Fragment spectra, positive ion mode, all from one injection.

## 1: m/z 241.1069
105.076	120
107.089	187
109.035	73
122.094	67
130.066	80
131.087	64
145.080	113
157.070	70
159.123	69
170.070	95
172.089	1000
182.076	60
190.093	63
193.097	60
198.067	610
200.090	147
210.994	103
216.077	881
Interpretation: Low-mass fragments fit 131.087 C10H11+, 130.066 C9H8N+. It comes off at 3.3 min.

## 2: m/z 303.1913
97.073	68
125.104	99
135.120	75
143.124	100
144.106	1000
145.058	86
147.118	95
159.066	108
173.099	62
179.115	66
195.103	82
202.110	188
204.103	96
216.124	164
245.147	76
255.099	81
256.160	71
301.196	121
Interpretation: Low-mass fragments fit 147.118 C11H15+. It comes off at 2.8 min.

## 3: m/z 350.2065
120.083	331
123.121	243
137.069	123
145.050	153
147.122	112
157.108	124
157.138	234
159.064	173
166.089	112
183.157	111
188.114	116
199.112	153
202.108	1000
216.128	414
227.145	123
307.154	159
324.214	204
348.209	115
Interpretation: Ion C18H28N3O4+, likely [M+H]+ of C18H27N3O4; structure open. This scan alone may not settle the call. Estimated probability 0.76. It comes off at 3.1 min.
Ranked candidates for C18H27N3O4 [M+H]+: 7% Ala-Phe-Leu, CC(C)CC(NC(=O)C(Cc1ccccc1)NC(=O)C(C)N)C(=O)O; 3% Phe-Ala-Ile, CCC(C)C(NC(=O)C(C)NC(=O)C(N)Cc1ccccc1)C(=O)O; 3% Ala-Phe-Ile, CCC(C)C(NC(=O)C(Cc1ccccc1)NC(=O)C(C)N)C(=O)O; 87% something else
Assigned peaks: 145.050 C6H9O4+; 199.112 C14H15O+; 202.108 C9H16NO4+; 216.128 C13H16N2O+•; 227.145 C16H19O+; 307.154 C15H21N3O4+•

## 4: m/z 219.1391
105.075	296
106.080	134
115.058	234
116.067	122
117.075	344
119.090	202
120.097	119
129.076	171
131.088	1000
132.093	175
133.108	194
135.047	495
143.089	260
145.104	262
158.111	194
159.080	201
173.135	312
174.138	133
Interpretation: Ion C14H19O2+, likely [M+H]+ of C14H18O2; structure open. Much of the strong signal is not assigned to this ion. It comes off at 3.9 min.

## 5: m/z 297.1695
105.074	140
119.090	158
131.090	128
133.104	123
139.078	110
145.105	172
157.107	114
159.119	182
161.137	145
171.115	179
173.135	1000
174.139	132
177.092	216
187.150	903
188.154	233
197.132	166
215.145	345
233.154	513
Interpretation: Tentative composition C16H25O5+. This scan alone may not settle the call. It comes off at 3.5 min.

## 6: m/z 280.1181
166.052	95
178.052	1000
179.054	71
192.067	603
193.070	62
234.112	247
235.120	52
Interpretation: Composition C14H18NO5+; not identified further. This scan alone may not settle the call. Much of the strong signal is not assigned to this ion. It comes off at 3.6 min.

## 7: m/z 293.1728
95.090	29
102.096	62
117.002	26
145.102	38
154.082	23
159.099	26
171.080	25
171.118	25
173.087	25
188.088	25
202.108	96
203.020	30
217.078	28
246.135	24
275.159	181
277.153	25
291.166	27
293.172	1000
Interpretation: No annotation. It comes off at 2.8 min.

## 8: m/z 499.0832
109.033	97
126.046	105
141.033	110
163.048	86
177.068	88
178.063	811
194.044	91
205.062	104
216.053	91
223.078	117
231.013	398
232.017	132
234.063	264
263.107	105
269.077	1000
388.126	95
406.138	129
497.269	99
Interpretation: Probably not a sample metabolite as such: calcium adduct ion, CaC16H24N2O12Na+. Estimated probability 0.50. It comes off at 3.0 min.

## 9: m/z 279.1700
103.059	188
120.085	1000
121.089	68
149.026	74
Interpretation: Ion C15H23N2O3+, likely [M+H]+ of C15H22N2O3; structure open. Much of the strong signal is not assigned to this ion. It comes off at 2.9 min.

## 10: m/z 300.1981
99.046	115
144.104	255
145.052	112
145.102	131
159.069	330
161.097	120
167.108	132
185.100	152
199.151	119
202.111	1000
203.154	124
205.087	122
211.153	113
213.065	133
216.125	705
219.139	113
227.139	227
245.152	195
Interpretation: Low-mass fragments fit 145.102 C11H13+. It comes off at 2.8 min.

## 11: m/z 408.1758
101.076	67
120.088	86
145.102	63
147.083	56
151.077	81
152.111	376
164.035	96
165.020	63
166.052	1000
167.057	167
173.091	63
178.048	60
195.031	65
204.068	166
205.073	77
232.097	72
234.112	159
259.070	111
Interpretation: Tentative composition C19H26N3O7+. This scan alone may not settle the call. It comes off at 3.1 min.

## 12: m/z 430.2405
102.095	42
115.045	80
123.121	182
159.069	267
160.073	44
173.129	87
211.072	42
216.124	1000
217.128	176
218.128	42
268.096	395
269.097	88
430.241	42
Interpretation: Tentatively COC(=O)CCC(=O)OCCN1C(C)(C)CC(OC(=O)CCC(=O)OC)CC1(C)C (C21H35NO8, [M+H]+). Estimated probability 0.64. It comes off at 3.2 min.
Ranked candidates for C21H35NO8 [M+H]+: 64% COC(=O)CCC(=O)OCCN1C(C)(C)CC(OC(=O)CCC(=O)OC)CC1(C)C; 36% something else
Assigned peaks: 159.069 C10H9NO+•; 216.124 C10H18NO4+; 268.096 C13H16O6+•; 430.241 C21H36NO8+ (precursor)

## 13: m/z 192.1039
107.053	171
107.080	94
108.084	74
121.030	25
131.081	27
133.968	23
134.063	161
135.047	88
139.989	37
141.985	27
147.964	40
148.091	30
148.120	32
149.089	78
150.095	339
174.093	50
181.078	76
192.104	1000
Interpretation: Composition C11H14NO2+; not identified further. It comes off at 2.3 min.

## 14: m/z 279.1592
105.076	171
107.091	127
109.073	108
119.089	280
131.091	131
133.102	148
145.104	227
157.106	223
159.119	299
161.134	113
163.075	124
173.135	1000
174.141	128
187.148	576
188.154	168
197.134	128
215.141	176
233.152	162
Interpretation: Composition C16H23O4+; not identified further. This scan alone may not settle the call. Much of the strong signal is not assigned to this ion. It comes off at 3.5 min.

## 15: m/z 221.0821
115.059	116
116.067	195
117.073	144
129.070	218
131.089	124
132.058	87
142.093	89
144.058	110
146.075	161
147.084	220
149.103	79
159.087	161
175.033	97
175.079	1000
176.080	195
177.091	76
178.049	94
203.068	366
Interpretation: Neutral losses: CH2O2 to 175.079, C2H2O3 to 147.084. Low-mass fragments fit 129.070 C10H9+. It comes off at 3.2 min.

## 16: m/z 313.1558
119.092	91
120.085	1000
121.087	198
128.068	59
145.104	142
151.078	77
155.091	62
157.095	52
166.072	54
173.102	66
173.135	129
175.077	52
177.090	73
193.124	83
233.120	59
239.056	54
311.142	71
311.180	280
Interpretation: Tentative composition C18H21N2O3+. Much of the strong signal is not assigned to this ion. It comes off at 3.1 min.

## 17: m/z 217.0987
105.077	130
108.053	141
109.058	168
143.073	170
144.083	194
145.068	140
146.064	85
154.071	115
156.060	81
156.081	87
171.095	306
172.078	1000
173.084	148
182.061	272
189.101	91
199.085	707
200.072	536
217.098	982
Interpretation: Ion C12H13N2O2+, likely [M+H]+ of C12H12N2O2; structure open. It comes off at 2.7 min.

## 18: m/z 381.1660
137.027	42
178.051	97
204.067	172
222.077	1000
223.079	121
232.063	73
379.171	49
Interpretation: Ion C18H25N2O7+, likely [M+H]+ of C18H24N2O7; structure open. Class: Carboxylic acids and derivatives. Estimated probability 0.77. It comes off at 3.2 min.
Assigned peaks: 178.051 C9H8NO3+; 204.067 C11H10NO3+; 222.077 C11H12NO4+; 232.063 C12H10NO4+

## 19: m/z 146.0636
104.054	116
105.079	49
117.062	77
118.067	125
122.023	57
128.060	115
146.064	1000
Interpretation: Tentative composition C6H12NOS+. It comes off at 1.1 min.

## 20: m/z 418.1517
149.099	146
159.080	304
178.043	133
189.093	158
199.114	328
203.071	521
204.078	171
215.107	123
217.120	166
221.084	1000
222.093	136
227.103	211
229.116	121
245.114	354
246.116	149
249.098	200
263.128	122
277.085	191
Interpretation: No annotation. It comes off at 2.3 min.

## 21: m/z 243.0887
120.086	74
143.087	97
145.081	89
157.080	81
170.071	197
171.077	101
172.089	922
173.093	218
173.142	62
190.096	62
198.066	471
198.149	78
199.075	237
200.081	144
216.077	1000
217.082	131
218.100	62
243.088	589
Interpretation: Likely lumichrome, Cc1cc2nc3[nH]c(=O)[nH]c(=O)c3nc2cc1C (C12H10N4O2, [M+H]+). Class: Pteridines and derivatives. Estimated probability 0.85. It comes off at 3.3 min.
Ranked candidates for C12H10N4O2 [M+H]+: 85% lumichrome, Cc1cc2nc3[nH]c(=O)[nH]c(=O)c3nc2cc1C; 15% something else
Assigned peaks: 170.071 C10H8N3+; 172.089 C10H10N3+; 198.066 C11H8N3O+; 199.075 C11H9N3O+•; 216.077 C11H10N3O2+; 243.088 C12H11N4O2+ (precursor)

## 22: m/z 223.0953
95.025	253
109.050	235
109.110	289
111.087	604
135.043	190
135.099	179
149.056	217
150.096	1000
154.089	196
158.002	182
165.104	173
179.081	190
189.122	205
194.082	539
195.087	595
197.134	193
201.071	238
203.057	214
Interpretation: Tentative composition C10H16NaO4+. Another ion of the same compound would help confirm this. Much of the strong signal is not assigned to this ion. It comes off at 3.6 min.

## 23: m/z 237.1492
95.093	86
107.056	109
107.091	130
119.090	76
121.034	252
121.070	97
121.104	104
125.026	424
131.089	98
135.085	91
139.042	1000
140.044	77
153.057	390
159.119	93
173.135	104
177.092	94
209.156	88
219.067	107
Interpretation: Tentative composition C14H21O3+. Another ion of the same compound would help confirm this. Much of the strong signal is not assigned to this ion. It comes off at 3.9 min.

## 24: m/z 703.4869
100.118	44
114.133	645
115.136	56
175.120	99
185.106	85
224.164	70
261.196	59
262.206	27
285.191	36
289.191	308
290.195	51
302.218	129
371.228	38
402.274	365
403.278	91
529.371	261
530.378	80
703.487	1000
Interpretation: Tentative composition C36H63N8O6+. Estimated probability 0.67. It comes off at 3.6 min.
Ranked candidates for C36H62N8O6 [M+H]+: 17% CCC(C)C(C(=O)NC(CCCN=C(N)N)C(=O)O)N(C)C(=O)C(CC(C)C)NC(=O)C(Cc1ccccc1)NC(=O)C(CC(C)C)N(C)C; 83% something else
Assigned peaks: 175.120 C6H15N4O2+; 224.164 C9H18N7+; 261.196 C16H25N2O+; 285.191 C8H25N6O5+; 402.274 C18H36N5O5+; 529.371 C25H49N6O6+; 703.487 C36H63N8O6+ (precursor)

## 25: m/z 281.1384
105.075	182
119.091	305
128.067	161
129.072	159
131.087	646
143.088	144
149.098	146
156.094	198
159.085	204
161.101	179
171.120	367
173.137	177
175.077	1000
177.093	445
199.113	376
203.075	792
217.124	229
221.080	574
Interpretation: Tentative composition C15H21O5+. Another ion of the same compound would help confirm this. It comes off at 3.1 min.

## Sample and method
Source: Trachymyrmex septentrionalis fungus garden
Mass spectrometer: maXis
Study design: Fungus gardens of the fungus-growing ant Trachymyrmex septentrionalis were treated with Trichoderma sp. JKS1884 or PBS control or left untreated (dry), with or without ants. Fungus garden and ant extracts were sampled at day 0, 2 and 4 to follow metabolite changes during colonization.
Time: day 4
Extract: dichloromethane:methanol 2:1
Material: fungus garden
Treatment: Trichoderma sp. JKS1884
Data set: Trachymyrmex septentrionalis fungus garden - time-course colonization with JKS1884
